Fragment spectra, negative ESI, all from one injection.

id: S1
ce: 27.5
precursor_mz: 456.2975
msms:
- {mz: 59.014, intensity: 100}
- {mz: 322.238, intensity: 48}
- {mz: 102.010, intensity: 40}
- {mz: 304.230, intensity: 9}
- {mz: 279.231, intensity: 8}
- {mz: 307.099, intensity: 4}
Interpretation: Small ions: 59.014 C2H3O2-. No formula scored well. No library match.

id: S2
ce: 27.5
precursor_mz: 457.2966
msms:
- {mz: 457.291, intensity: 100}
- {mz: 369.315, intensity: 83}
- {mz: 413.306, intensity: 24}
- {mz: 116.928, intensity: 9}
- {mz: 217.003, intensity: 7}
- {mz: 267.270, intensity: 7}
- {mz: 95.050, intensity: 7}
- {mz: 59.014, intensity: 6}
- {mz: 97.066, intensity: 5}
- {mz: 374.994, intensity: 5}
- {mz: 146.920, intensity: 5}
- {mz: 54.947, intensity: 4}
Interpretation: Precursor loses CO2 to 413.306. Formula candidates: C28H41O5- 0.57. If right, neutral C28H42O5, [M-H]-. If C28H41O5-: fragments: 413.306 C27H41O3-, 369.315 C26H41O-, 267.270 C18H35O-, 97.066 C6H9O-, 95.050 C6H7O-, 59.014 C2H3O2-. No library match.

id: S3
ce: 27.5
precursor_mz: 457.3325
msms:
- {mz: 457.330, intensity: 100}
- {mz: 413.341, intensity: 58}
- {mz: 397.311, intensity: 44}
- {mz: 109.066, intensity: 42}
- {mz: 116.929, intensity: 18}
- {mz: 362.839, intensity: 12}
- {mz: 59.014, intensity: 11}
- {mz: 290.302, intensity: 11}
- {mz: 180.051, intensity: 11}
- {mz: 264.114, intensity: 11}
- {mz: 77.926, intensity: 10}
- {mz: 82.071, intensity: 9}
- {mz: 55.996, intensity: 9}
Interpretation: Composition C29H45O4-; not identified further.

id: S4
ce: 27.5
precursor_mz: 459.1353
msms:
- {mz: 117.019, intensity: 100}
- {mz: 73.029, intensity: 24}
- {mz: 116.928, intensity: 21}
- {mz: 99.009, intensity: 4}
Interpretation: Tentative composition C16H27O15-. Confidence 0.76.
Peak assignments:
117.019 = C4H5O4-
99.009 = C4H3O3-
73.029 = C3H5O2-

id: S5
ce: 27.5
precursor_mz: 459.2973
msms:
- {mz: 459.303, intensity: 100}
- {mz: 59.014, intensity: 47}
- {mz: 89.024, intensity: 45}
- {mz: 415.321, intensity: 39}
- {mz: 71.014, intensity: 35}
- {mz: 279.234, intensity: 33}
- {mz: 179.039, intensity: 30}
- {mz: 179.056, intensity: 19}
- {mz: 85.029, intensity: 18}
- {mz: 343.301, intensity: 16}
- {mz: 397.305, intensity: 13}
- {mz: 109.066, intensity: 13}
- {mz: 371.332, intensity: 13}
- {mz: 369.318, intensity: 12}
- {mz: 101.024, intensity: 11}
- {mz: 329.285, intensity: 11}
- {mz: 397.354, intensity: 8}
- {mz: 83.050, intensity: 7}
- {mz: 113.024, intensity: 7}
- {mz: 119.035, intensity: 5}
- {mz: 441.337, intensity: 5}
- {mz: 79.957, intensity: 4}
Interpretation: Precursor loses C6H12O6 to 279.234. Small ions: 113.024 C5H5O3-, 101.024 C4H5O3-, 89.024 C3H5O3-, 85.029 C4H5O2-, 83.050 C5H7O-, 71.014 C3H3O2-, 59.014 C2H3O2-. No formula scored well. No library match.

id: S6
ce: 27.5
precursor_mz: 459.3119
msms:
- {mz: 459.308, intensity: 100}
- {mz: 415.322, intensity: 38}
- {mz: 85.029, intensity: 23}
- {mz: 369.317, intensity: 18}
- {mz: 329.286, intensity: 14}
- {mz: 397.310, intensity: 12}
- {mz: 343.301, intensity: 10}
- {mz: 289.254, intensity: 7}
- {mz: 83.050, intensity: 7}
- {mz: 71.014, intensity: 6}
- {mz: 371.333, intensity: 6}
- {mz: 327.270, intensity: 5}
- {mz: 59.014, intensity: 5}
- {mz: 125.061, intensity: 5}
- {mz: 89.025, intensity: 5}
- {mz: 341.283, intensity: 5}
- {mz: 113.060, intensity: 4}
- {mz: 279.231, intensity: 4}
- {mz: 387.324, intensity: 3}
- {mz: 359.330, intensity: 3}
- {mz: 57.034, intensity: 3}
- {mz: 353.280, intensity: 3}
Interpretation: Precursor loses CO2 to 415.322, C5H8O4 to 327.270. Formula candidates: C28H43O5- 0.82. If right, neutral C28H44O5, [M-H]-. If C28H43O5-: main product ions: 415.322 C27H43O3-, 371.333 C26H43O-, 369.317 C26H41O-, 343.301 C24H39O-, 329.286 C23H37O-, 327.270 C23H35O-, 289.254 C20H33O-, 125.061 C7H9O2-, 113.060 C6H9O2-, 89.025 C3H5O3-, 85.029 C4H5O2-, 83.050 C5H7O-, 71.014 C3H3O2-, 59.014 C2H3O2-, 57.034 C3H5O-. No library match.

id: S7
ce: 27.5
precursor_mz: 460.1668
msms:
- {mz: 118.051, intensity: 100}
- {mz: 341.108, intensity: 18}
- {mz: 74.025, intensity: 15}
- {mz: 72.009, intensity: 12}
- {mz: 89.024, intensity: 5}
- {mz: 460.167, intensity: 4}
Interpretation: Tentative composition C16H30NO14-. Confidence 0.57.
Peak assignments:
460.167 = precursor
341.108 = C12H21O11-
118.051 = C4H8NO3-
89.024 = C3H5O3-
74.025 = C2H4NO2-
72.009 = C2H2NO2-

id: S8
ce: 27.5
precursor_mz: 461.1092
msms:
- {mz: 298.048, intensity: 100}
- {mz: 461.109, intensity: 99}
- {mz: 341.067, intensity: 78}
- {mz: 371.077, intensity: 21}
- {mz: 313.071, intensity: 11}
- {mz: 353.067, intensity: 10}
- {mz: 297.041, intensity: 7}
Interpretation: [M-H]- of C22H22O11; probably Swertiajaponin, COc1cc2oc(-c3ccc(O)c(O)c3)cc(=O)c2c(O)c1C1OC(CO)C(O)C(O)C1O or a near isomer. Likely class: Flavonoids. Confidence 0.78.
Peak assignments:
461.109 = precursor
371.077 = C19H15O8-
353.067 = C19H13O7-
341.067 = C18H13O7-
313.071 = C17H13O6-
298.048 = C16H10O6-•
297.041 = C16H9O6-

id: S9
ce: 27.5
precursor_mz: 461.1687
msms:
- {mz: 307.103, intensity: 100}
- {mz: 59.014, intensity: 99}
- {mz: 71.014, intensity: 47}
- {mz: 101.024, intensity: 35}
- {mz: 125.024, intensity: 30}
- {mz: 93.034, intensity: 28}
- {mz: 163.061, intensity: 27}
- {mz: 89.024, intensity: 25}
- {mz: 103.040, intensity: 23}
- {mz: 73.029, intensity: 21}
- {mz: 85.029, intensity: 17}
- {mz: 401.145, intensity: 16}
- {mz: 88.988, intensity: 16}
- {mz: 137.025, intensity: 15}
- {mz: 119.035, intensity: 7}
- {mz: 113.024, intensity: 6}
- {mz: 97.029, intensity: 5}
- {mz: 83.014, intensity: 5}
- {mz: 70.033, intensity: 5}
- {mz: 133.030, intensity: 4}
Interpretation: Small ions: 163.061 C6H11O5-, 125.024 C6H5O3-, 119.035 C4H7O4-, 113.024 C5H5O3-, 103.040 C4H7O3-, 101.024 C4H5O3-, 97.029 C5H5O2-, 89.024 C3H5O3-, 85.029 C4H5O2-, 73.029 C3H5O2-, 71.014 C3H3O2-, 59.014 C2H3O2-. No formula scored well. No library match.

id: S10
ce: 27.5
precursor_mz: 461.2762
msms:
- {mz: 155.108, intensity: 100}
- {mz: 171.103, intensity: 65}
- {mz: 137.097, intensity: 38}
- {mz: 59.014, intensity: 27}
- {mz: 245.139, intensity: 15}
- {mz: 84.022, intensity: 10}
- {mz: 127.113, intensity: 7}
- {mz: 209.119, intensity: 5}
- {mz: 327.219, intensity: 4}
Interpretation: Formula candidates: C23H41O9- 0.55; C24H37N4O5- 0.34; C24H45O4S2- 0.10. If C23H41O9-: assigned ions: 327.219 C18H31O5-, 245.139 C12H21O5-, 209.119 C12H17O3-, 171.103 C9H15O3-, 155.108 C9H15O2-, 137.097 C9H13O-, 127.113 C8H15O-, 59.014 C2H3O2-. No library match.

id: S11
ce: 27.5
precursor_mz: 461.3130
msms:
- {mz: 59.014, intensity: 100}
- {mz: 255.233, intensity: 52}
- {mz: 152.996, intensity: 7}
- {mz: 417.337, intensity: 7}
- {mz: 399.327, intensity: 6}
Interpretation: Small ions: 59.014 C2H3O2-. Formula candidates: C25H41N4O4- 0.18. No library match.

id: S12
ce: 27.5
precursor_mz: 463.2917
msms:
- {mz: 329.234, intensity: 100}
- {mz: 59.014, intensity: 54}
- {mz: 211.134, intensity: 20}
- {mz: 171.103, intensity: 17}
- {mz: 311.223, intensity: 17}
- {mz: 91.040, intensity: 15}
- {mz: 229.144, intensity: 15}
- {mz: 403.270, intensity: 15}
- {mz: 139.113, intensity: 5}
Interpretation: Tentatively the lipid MG 18:1;O3 (C21H40O7, [M+CH3COO]-). Confidence 0.53.
Peak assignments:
403.270 = C21H39O7-
329.234 = C18H33O5-
311.223 = C18H31O4-
229.144 = C12H21O4-
211.134 = C12H19O3-
171.103 = C9H15O3-
139.113 = C9H15O-
91.040 = C3H7O3-
59.014 = C2H3O2-

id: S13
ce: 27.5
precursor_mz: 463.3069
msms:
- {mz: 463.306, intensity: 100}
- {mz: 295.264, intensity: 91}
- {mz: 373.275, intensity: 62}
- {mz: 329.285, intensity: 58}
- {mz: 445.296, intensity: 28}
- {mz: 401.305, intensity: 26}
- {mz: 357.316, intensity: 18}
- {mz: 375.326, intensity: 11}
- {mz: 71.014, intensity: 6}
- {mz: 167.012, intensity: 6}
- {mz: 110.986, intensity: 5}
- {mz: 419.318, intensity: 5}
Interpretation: Tentative composition C27H43O6-. Confidence 0.83.
Peak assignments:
463.306 = precursor
445.296 = C27H41O5-
419.318 = C26H43O4-
401.305 = C26H41O3-
375.326 = C25H43O2-
373.275 = C24H37O3-
357.316 = C25H41O-
329.285 = C23H37O-
295.264 = C19H35O2-
71.014 = C3H3O2-
Chance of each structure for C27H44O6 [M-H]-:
CC(C=CC(C)C1CC(O)C2C3CC(O)C4(O)CC(O)CCC4(C)C3CCC12C)CC(=O)O: 0.10
none of these: 0.90

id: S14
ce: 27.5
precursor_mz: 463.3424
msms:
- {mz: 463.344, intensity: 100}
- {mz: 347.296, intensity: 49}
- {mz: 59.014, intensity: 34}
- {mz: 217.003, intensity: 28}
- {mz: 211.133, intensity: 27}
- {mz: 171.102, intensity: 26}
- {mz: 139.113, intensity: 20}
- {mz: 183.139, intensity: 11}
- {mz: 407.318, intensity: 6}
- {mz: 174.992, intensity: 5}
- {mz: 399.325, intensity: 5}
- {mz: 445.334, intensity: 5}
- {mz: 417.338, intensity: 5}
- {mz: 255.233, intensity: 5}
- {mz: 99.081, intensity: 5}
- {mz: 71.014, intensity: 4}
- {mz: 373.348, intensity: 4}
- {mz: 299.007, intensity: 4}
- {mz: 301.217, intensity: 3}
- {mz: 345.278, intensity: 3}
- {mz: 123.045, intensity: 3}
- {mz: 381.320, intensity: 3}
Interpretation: Tentative composition C28H47O5-. Confidence 0.86.
Peak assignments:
463.344 = precursor
445.334 = C28H45O4-
417.338 = C27H45O3-
407.318 = C25H43O4-
373.348 = C26H45O-
347.296 = C23H39O2-
301.217 = C20H29O2-
255.233 = C16H31O2-
211.133 = C12H19O3-
183.139 = C11H19O2-
171.102 = C9H15O3-
139.113 = C9H15O-
123.045 = C7H7O2-
99.081 = C6H11O-
71.014 = C3H3O2-
59.014 = C2H3O2-

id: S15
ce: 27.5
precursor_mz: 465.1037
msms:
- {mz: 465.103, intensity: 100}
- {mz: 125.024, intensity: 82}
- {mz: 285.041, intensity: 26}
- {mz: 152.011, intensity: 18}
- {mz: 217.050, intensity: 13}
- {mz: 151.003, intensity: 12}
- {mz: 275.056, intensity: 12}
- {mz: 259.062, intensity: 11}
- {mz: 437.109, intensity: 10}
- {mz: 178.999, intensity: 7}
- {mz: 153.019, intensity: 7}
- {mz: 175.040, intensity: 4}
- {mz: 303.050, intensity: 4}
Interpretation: [M-H]- of C21H22O12; probably O=C1c2c(O)cc(O)cc2OC(c2ccc(O)c(OC3OC(CO)C(O)C(O)C3O)c2)C1O or a near isomer. Likely class: Flavonoids. Confidence 0.70.
Peak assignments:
465.103 = precursor
437.109 = C20H21O11-
285.041 = C15H9O6-
275.056 = C14H11O6-
259.062 = C14H11O5-
217.050 = C12H9O4-
175.040 = C10H7O3-
153.019 = C7H5O4-
152.011 = C7H4O4-•
125.024 = C6H5O3-

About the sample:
Organism listed for the study: Oryza sativa
MS platform: Q Exactive
Title: Reference metabolome of Oryza sativa, several tissues, redundant spectra removed
